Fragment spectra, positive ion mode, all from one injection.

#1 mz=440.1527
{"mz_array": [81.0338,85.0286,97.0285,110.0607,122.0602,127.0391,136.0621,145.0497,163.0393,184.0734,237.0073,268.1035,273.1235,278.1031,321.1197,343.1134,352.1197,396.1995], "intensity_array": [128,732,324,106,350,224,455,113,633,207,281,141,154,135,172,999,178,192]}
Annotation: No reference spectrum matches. No confident formula. By mass alone: 136.0621 C5H6N5+, 127.0391 C6H7O3+, 122.0602 C7H8NO+, 110.0607 C6H8NO+, 97.0285 C5H5O2+, 85.0286 C4H5O2+, 81.0338 C5H5O+. Possible markers: 136.0621 (protonated adenine). tR 8.6 min.

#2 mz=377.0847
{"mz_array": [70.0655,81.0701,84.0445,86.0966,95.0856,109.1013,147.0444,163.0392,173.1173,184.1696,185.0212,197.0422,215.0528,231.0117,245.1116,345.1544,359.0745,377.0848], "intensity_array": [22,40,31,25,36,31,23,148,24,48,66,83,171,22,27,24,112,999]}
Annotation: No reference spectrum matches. Formula candidates: C14H21N2O6S2+, score 0.28. Mass differences fit H2O to 359.0745. By mass alone: 109.1013 C8H13+, 95.0856 C7H11+, 86.0966 C5H12N+, 84.0445 C4H6NO+, 81.0701 C6H9+, 70.0655 C4H8N+. Possible markers: 84.0445 (glutamate or glutamine fragment). tR 9.0 min.

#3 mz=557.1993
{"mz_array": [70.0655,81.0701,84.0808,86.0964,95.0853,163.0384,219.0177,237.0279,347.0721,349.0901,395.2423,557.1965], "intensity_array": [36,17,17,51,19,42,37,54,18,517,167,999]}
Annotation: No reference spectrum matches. No confident formula. By mass alone: 86.0964 C5H12N+, 70.0655 C4H8N+. tR 9.0 min.

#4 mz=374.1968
{"mz_array": [135.0442,145.0287,155.0856,163.0393,195.0807,213.0912,243.1019], "intensity_array": [63,46,31,300,274,36,999], "ann": ["C8H7O2+","C9H5O2+","","C9H7O3+","C14H11O+","","C15H15O3+"]}
Annotation: Best ion formula, uncertain: C21H28NO5+. Estimated probability 0.76. tR 9.0 min.

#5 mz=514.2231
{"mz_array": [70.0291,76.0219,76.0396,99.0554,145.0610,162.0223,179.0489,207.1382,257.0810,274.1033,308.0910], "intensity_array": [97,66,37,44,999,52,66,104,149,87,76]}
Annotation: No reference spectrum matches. Formula candidates: C23H36N3O8S+, score 0.18. By mass alone: 145.0610 C5H9N2O3+, 70.0291 C3H4NO+. tR 9.0 min.

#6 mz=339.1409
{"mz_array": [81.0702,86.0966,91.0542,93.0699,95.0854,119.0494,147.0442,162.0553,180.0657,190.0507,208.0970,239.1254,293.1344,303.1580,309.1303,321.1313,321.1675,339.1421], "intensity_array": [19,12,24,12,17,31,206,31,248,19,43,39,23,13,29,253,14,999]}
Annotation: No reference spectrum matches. Formula candidates: C13H27N2O4S2+, score 0.22. Mass differences fit H2O to 321.1313, CH2O to 309.1303. By mass alone: 95.0854 C7H11+, 91.0542 C7H7+, 81.0702 C6H9+. tR 9.3 min.

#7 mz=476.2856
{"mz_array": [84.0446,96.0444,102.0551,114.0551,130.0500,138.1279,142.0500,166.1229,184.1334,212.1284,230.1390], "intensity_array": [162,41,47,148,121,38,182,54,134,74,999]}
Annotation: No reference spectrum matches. Formula candidates: C23H42NO9+, score 0.75. If C23H42NO9+: assigned ions: 230.1390 C11H20NO4+, 212.1284 C11H18NO3+, 184.1334 C10H18NO2+, 166.1229 C10H16NO+. tR 9.4 min.

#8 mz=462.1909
{"mz_array": [76.0219,81.0701,84.0446,85.0650,102.0915,116.0166,130.0501,144.0117,162.0223,179.0488,219.1748,233.0592,266.1750,281.2670,297.1266,308.0909,315.1372,362.2696], "intensity_array": [796,171,225,167,399,342,156,218,595,696,999,210,300,270,422,224,238,897], "ann": ["C2H6NS+","C6H9+","C4H6NO+","C5H9O+","C5H12NO+","C4H6NOS+","C5H8NO3+","C5H6NO2S+","C5H8NO3S+","","C15H23O+","","C15H24NO3+","","C14H21N2O3S+","C10H18N3O6S+","C14H23N2O4S+",""]}
Annotation: C19H32N3O8S+; most likely C19H31N3O8S as [M+H]+. No structure assigned. Class: Carboxylic acids and derivatives. Estimated probability 0.88. tR 9.5 min.
Ranked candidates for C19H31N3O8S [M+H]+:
  CCCCCC(O)C=C(C=O)NC(CCC(=O)NC(CS)C(=O)NCC(=O)O)C(=O)O: 0.18
  something else: 0.82

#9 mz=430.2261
{"mz_array": [71.0859,97.1013,125.0962,131.0163,169.0683,212.1106,240.1055,242.1212,258.1159,268.1364,282.2064,296.1311,314.1416,366.2101,384.2211,394.2053,412.2155,430.2261], "intensity_array": [140,134,114,171,101,127,115,188,296,206,265,130,211,128,179,148,597,999], "ann": ["C5H11+","C7H13+","C8H13O+","C5H7O2S+","C9H13OS+","C11H18NOS+","C12H18NO2S+","C12H20NO2S+","C12H20NO3S+","C14H22NO2S+","C16H28NO3+","C15H22NO3S+","C15H24NO4S+","C20H32NO3S+ loss of CH2O2 + H2O","C20H34NO4S+ loss of CH2O2","C21H32NO4S+ loss of 2 H2O","C21H34NO5S+ loss of H2O","C21H36NO6S+ (precursor)"]}
Annotation: C21H36NO6S+; most likely C21H35NO6S as [M+H]+. No structure assigned. Estimated probability 0.83. tR 9.9 min.

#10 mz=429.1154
{"mz_array": [81.0701,95.0854,113.0001,137.0461,169.0265,275.0670,279.1164,293.0771,296.0761,311.0883,319.0929,337.1036,357.0950,365.0998,383.1100,410.2617,411.1051,429.1154], "intensity_array": [15,12,20,21,25,10,11,12,12,46,12,78,29,36,200,23,68,999], "ann": ["C6H9+","C7H11+","","","C9H6NaO2+","C16H12NaO3+","","","","C16H16NaO5+","","C18H18NaO5+ loss of C2H4O4","C17H18NaO7+ loss of C3H4O2","C19H18NaO6+ loss of CH2O2 + H2O","C19H20NaO7+ loss of CH2O2","","C20H20NaO8+ loss of H2O","C20H22NaO9+ (precursor)"]}
Annotation: Best ion formula, uncertain: C20H22NaO9+. Estimated probability 0.82. tR 10.0 min.

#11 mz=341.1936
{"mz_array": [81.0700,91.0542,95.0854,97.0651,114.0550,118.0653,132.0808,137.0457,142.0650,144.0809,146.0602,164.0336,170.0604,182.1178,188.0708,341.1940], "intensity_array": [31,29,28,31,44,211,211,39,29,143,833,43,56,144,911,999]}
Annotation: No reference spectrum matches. No confident formula. By mass alone: 144.0809 C10H10N+, 132.0808 C9H10N+, 118.0653 C8H8N+. tR 10.0 min.

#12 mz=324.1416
{"mz_array": [81.0701,86.0965,91.0542,93.0700,107.0856,109.0649,124.0368,132.1021,133.1013,151.1119,152.0320,170.0425,195.0994,262.1418,278.2119,306.1310,306.2066,324.1419], "intensity_array": [21,57,12,37,13,14,23,17,31,144,69,91,138,15,21,66,12,999], "ann": ["C6H9+","C5H12N+","C7H7+","C7H9+","C8H11+","C7H9O+","C4H7NNaO2+","C6H14NO2+","C10H13+","C10H15O+","C5H7NNaO3+","C5H9NNaO4+","C9H16NaO3+","C13H21NNaO3+ loss of CH2O3","","C14H21NNaO5+ loss of H2O","","C14H23NNaO6+ (precursor)"]}
Annotation: C14H23NNaO6+; most likely C14H23NO6 as [M+Na]+. No structure assigned. This ion alone may not settle the call. Estimated probability 0.86. tR 10.4 min.

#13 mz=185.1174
{"mz_array": [79.0545,81.0701,83.0494,83.0857,91.0543,93.0700,97.0650,97.1013,107.0857,109.0651,111.0807,116.9720,117.0701,117.9797,125.0963,135.0804,143.0861], "intensity_array": [308,232,46,473,54,105,39,999,362,30,54,69,43,46,465,69,40], "ann": ["C6H7+","C6H9+","C5H7O+","C6H11+","C7H7+ loss of C3H10O3","C7H9+ loss of C3H8O3","","C7H13+ loss of C3H4O3","C8H11+ loss of C2H6O3","","C7H11O+ loss of C3H6O2","","C9H9+ loss of CH8O3","","C8H13O+ loss of C2H4O2","C9H11O+ loss of CH6O2",""]}
Annotation: [M+H-H2O]+ of C10H18O4; best candidate, uncertain: COC(=O)CCCCCCCC(=O)O. Estimated probability 0.59. tR 13.5 min.
Ranked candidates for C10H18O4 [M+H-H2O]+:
  COC(=O)CCCCCCCC(=O)O: 0.59
  Sebacic acid, O=C(O)CCCCCCCCC(=O)O: 0.06
  something else: 0.35

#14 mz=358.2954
{"mz_array": [71.0495,79.0544,81.0701,83.0857,93.0700,95.0857,97.1011,105.0699,107.0856,109.1013,119.0857,125.0962,155.1070,155.1429,173.1175,187.1327,212.9748,277.2162], "intensity_array": [318,173,569,179,277,280,136,128,173,600,152,168,219,145,771,179,999,327], "ann": ["C4H7O+","C6H7+","C6H9+","C6H11+","C7H9+","C7H11+","C7H13+","C8H9+","C8H11+","C8H13+","C9H11+","C8H13O+","C9H15O2+","C10H19O+","C9H17O3+","C10H19O3+","","C18H29O2+ loss of C2H11NO2"]}
Annotation: The ion is C20H40NO4+. Estimated probability 0.99. tR 13.5 min.

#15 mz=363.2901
{"mz_array": [95.0855,107.0857,123.0809,147.1171,179.1438,331.2636,344.8358,345.7806,363.2910], "intensity_array": [55,57,443,50,512,50,52,44,999], "ann": ["C7H11+","C8H11+","C8H11O+","C11H15+","C12H19O+","C22H35O2+ loss of CH4O","","","C23H39O3+ (precursor)"]}
Annotation: The ion is C23H39O3+. A better scan would help confirm this. Estimated probability 0.92. tR 14.7 min.

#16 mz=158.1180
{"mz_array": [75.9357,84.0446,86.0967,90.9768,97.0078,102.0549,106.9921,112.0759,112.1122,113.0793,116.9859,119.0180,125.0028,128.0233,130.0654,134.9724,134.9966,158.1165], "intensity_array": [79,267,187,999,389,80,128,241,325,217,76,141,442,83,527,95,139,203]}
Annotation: The ion is C8H16NO2+. tR 15.5 min.

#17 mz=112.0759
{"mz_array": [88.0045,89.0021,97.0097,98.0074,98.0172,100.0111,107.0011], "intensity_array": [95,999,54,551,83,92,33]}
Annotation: Best ion formula, uncertain: C6H10NO+. Possibly formed in the source. Much of the strong signal is not assigned to this ion. tR 15.5 min.

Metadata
Organism or sample type: Solanum lycopersicum
MS platform: Q Exactive
Preparation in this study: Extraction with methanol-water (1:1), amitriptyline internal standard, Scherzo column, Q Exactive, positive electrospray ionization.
Extract: methanol-water (1:1)
Method: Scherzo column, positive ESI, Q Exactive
Material: Skin
Study: Tomato Endophyte Positive Mode
Repository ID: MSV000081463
